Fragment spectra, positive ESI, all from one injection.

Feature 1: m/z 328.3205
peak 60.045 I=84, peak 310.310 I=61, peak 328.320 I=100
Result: Ion formula C20H42NO2+; adduct and structure open. CE 28.
Peaks: 60.045: C2H6NO+ | 310.310: C20H40NO+ | 328.320: C20H42NO2+ precursor

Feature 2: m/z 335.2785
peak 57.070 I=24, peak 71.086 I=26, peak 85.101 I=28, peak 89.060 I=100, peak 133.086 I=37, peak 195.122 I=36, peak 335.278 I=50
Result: Tentatively 2-[2-[2-(2-decoxyethoxy)ethoxy]ethoxy]ethanol, CCCCCCCCCCOCCOCCOCCOCCO or a related isomer (C18H38O5, [M+H]+). Likely class: Organooxygen compounds. CE 28.
Peaks: 57.070: C4H9+ | 71.086: C5H11+ | 85.101: C6H13+ | 195.122: C8H19O5+ | 335.278: C18H39O5+ precursor
Ranked candidates for C18H38O5 [M+H]+: 2-[2-[2-(2-decoxyethoxy)ethoxy]ethoxy]ethanol, CCCCCCCCCCOCCOCCOCCOCCO, p=0.69 | something else, p=0.31

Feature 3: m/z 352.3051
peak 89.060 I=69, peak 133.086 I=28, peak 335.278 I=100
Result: Ion C18H42NO5+, likely [M+NH4]+ of C18H38O5; structure open. Likely class: Organooxygen compounds. CE 28.
Peaks: 335.278: C18H39O5+
Ranked candidates for C18H38O5 [M+NH4]+: 2-[2-[2-(2-decoxyethoxy)ethoxy]ethoxy]ethanol, CCCCCCCCCCOCCOCCOCCOCCO, p=0.36 | 2-[2-[2-[2-(3-methylnonoxy)ethoxy]ethoxy]ethoxy]ethanol, CCCCCCC(C)CCOCCOCCOCCOCCO, p=0.04 | 2-[2-[2-[2-(8-methylnonoxy)ethoxy]ethoxy]ethoxy]ethanol, CC(C)CCCCCCCOCCOCCOCCOCCO, p=0.04 | something else, p=0.56

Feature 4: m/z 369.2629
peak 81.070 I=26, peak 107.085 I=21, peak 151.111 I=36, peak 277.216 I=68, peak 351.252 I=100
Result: A weak lead: MG 18:3;O, C21H36O5, [M+H]+. CE 28.
Peaks: 81.070: C6H9+ | 107.085: C8H11+ | 151.111: C10H15O+ | 277.216: C18H29O2+ | 351.252: C21H35O4+

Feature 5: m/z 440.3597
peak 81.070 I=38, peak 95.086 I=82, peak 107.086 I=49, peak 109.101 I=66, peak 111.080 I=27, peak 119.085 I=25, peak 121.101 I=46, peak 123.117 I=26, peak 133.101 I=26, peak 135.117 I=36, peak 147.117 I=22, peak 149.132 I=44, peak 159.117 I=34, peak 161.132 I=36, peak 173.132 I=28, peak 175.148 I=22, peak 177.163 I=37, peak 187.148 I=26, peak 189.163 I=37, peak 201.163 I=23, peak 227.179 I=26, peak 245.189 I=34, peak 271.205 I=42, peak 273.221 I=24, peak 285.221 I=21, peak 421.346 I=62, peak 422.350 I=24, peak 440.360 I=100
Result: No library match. Formula: undetermined. Small ions: 173.132 C13H17+, 161.132 C12H17+, 159.117 C12H15+, 149.132 C11H17+, 147.117 C11H15+, 135.117 C10H15+, 133.101 C10H13+, 123.117 C9H15+, 121.101 C9H13+, 119.085 C9H11+, 111.080 C7H11O+, 109.101 C8H13+, 107.086 C8H11+, 95.086 C7H11+, 81.070 C6H9+. CE 28.

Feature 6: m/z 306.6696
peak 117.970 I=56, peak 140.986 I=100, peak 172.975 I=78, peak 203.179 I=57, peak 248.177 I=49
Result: Likely inorganic or metal-containing ion. CE 28.

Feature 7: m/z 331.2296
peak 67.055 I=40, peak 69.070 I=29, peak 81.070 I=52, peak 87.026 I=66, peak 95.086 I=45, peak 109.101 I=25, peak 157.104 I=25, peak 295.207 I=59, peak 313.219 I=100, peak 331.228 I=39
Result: Ion C18H35O3S+, likely [M+H]+ of C18H34O3S; structure open. CE 28.
Peaks: 67.055: C5H7+ | 69.070: C5H9+ | 81.070: C6H9+ | 87.026: C4H7S+ | 95.086: C7H11+ | 109.101: C8H13+ | 157.104: C9H17S+ | 313.219: C18H33O2S+ | 331.228: C18H35O3S+ precursor
Ranked candidates for C18H34O3S [M+H]+: O=C(O)CCCCCCCC1CCC(CCCCCCO)S1 (in silico), p=0.07 | 8-[3-[(2R)-2-hydroxyoctyl]thiiran-2-yl]octanoic acid, CCCCCCC(O)CC1SC1CCCCCCCC(=O)O, p=0.04 | something else, p=0.89

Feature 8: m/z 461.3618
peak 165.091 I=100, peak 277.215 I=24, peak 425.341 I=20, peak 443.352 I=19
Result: Ion C29H49O4+, likely [M+H]+ of C29H48O4; structure open. Likely class: Prenol lipids. CE 28.
Peaks: 165.091: C10H13O2+ | 277.215: C18H29O2+ | 425.341: C29H45O2+ | 443.352: C29H47O3+
Ranked candidates for C29H48O4 [M+H]+: 13'-carboxy-alpha-tocopherol, Cc1c(C)c2c(c(C)c1O)CCC(C)(CCCC(C)CCCC(C)CCCC(C)C(=O)O)O2, p=0.43 | something else, p=0.57

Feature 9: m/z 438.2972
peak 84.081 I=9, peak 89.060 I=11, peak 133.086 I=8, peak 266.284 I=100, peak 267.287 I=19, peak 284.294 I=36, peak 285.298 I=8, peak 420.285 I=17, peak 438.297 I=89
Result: Ion C21H45NO6P+, likely [M+H]+ of C21H44NO6P; structure open. Likely class: Glycerophospholipids. CE 28.
Peaks: 84.081: C5H10N+ | 266.284: C18H36N+ | 284.294: C18H38NO+ | 438.297: C21H45NO6P+ precursor
Ranked candidates for C21H44NO6P [M+H]+: CCCCCCCCCCCCCC=CCC(N)COP(=O)(O)OCC(O)CO (in silico), p=0.09 | CCCCCCCCCCCCCCC=CNCCOP(=O)(O)OCC(O)CO (in silico), p=0.03 | something else, p=0.88

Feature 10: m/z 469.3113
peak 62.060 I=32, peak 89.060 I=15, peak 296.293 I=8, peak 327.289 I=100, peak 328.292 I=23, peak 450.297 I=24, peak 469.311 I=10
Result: Ion formula C22H47NO7P+; adduct and structure open. Likely class: Glycerophospholipids. The selected precursor is its M+1 isotope peak. CE 28.

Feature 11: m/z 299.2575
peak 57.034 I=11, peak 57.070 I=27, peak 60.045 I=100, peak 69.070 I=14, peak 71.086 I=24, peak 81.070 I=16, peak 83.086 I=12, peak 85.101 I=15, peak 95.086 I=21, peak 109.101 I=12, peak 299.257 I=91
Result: Ion formula C18H35O3+; adduct and structure open. CE 28.
Peaks: 57.034: C3H5O+ | 57.070: C4H9+ | 69.070: C5H9+ | 71.086: C5H11+ | 81.070: C6H9+ | 83.086: C6H11+ | 85.101: C6H13+ | 95.086: C7H11+ | 109.101: C8H13+ | 299.257: C18H35O3+ precursor

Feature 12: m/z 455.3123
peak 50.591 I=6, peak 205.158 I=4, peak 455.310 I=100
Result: Ion formula C27H44NaO4+; adduct and structure open. This ion alone may not settle the call. CE 28.

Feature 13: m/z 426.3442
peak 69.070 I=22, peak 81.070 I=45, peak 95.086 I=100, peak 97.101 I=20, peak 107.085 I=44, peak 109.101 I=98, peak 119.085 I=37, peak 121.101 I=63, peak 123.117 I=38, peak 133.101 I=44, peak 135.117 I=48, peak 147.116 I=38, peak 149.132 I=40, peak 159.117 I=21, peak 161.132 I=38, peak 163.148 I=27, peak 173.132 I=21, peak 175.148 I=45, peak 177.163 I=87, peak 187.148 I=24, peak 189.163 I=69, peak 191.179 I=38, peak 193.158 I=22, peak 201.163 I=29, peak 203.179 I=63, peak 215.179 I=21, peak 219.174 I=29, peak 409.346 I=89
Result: Ion C29H45O2+, likely [M+H]+ of C29H44O2; structure open. Likely class: Prenol lipids. The selected precursor is its M+1 isotope peak. CE 28.

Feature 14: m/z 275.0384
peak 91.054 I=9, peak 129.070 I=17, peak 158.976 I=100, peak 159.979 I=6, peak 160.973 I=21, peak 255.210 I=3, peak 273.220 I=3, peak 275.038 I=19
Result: Tentative composition C16H13Cl2+. CE 28.
Peaks: 91.054: C7H7+ | 129.070: C10H9+ | 158.976: C7H5Cl2+ | 275.038: C16H13Cl2+ precursor

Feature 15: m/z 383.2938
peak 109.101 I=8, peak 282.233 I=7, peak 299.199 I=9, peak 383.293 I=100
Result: Ion formula C26H39O2+; adduct and structure open. CE 28.
Peaks: 109.101: C8H13+ | 282.233: C21H30+• | 383.293: C26H39O2+ precursor

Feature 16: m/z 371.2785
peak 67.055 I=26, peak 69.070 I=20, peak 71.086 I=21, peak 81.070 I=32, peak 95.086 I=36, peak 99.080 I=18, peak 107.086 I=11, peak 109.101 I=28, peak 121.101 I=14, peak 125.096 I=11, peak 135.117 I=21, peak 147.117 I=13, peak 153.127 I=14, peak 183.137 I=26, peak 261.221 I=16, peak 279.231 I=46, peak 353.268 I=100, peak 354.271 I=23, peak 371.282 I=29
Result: A weak lead: MG 18:2;O, C21H38O5, [M+H]+. CE 28.
Peaks: 67.055: C5H7+ | 69.070: C5H9+ | 71.086: C5H11+ | 81.070: C6H9+ | 95.086: C7H11+ | 99.080: C6H11O+ | 107.086: C8H11+ | 109.101: C8H13+ | 121.101: C9H13+ | 125.096: C8H13O+ | 135.117: C10H15+ | 147.117: C11H15+ | 153.127: C10H17O+ | 183.137: C11H19O2+ | 261.221: C18H29O+ | 279.231: C18H31O2+ | 353.268: C21H37O4+ | 371.282: C21H39O5+ precursor

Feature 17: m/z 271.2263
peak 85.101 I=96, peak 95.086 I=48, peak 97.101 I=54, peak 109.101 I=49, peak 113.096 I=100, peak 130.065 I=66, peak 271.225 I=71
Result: Ion C16H31O3+, likely [M+H]+ of C16H30O3; structure open. CE 28.
Peaks: 85.101: C6H13+ | 95.086: C7H11+ | 97.101: C7H13+ | 109.101: C8H13+ | 113.096: C7H13O+ | 271.225: C16H31O3+ precursor

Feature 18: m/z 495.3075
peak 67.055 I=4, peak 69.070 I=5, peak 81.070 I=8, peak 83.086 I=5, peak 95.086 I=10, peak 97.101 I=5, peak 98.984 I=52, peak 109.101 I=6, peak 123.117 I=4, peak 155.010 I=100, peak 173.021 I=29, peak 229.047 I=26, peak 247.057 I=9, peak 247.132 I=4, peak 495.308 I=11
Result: Ion C24H48O8P+, likely [M+H]+ of C24H47O8P; structure open. Likely class: Glycerophospholipids. CE 28.
Peaks: 67.055: C5H7+ | 69.070: C5H9+ | 81.070: C6H9+ | 83.086: C6H11+ | 95.086: C7H11+ | 97.101: C7H13+ | 98.984: H4O4P+ | 109.101: C8H13+ | 155.010: C3H8O5P+ | 173.021: C3H10O6P+ | 229.047: C6H14O7P+ | 247.057: C6H16O8P+ | 495.308: C24H48O8P+ precursor

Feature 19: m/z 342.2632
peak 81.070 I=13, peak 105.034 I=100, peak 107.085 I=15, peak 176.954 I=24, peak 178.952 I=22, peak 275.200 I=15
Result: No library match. Formula candidates: C19H36NO4+ (score 0.74, explains 69%). Assuming C19H36NO4+: fragment formulas: 275.200 C18H27O2+, 107.085 C8H11+, 105.034 C7H5O+, 81.070 C6H9+. CE 28.
